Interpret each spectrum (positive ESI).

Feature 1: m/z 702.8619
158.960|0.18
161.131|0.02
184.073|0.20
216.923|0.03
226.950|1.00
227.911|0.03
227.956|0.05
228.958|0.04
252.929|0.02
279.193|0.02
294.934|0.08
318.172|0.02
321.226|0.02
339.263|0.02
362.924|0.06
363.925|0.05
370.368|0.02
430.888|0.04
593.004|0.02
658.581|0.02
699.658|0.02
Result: Reads as salt cluster ion (C7H14O21P2Na9+). A better scan would help confirm this. Estimated probability 0.69. Retention time: 646 s.

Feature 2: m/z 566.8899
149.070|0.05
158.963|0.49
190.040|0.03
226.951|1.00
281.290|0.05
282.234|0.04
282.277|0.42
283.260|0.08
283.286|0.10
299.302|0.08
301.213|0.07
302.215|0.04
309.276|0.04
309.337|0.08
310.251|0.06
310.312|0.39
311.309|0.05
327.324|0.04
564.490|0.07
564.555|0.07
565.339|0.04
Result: Reads as salt cluster ion (C8O8F12Na5+). Estimated probability 0.82. Retention time: 636 s.

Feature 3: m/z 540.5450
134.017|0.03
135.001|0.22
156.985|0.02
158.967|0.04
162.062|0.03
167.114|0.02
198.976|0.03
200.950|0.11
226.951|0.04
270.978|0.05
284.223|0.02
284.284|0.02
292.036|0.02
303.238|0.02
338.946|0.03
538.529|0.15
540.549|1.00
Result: Likely inorganic or metal-containing ion. Estimated probability 0.80. Retention time: 648 s.

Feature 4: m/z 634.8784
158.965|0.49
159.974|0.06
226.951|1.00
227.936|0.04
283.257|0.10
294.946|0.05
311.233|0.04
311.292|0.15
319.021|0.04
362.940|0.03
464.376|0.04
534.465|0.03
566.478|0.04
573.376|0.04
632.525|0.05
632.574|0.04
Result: Likely inorganic or metal-containing ion. Estimated probability 0.80. Retention time: 639 s.

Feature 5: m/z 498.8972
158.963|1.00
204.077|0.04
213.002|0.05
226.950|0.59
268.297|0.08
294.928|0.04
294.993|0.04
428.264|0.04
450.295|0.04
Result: Likely inorganic or metal-containing ion. A better scan would help confirm this. Estimated probability 0.78. Retention time: 651 s.

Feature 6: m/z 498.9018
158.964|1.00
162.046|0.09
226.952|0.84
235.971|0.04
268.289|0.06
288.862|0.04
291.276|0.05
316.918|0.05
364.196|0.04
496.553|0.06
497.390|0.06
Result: Likely inorganic or metal-containing ion. Estimated probability 0.80. Retention time: 654 s.

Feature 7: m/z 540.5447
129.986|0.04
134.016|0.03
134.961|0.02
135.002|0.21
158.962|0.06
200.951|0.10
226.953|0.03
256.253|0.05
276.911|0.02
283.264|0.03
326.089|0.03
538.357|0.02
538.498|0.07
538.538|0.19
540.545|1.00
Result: Likely inorganic or metal-containing ion. A better scan would help confirm this. Estimated probability 0.78. Retention time: 649 s.

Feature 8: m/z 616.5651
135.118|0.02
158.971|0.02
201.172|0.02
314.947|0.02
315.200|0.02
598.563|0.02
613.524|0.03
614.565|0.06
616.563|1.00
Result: Tentative composition C40H74NO3+. A better scan would help confirm this. Retention time: 638 s.

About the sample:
Source given for the study: animalia
Instrument: maXis
Preparation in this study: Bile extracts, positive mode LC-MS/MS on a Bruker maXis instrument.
Method: positive mode LC-MS/MS, maXis
Material: bile
Dataset: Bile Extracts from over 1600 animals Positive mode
Keywords: Bile Acids, Animals, Bile Salts
Repository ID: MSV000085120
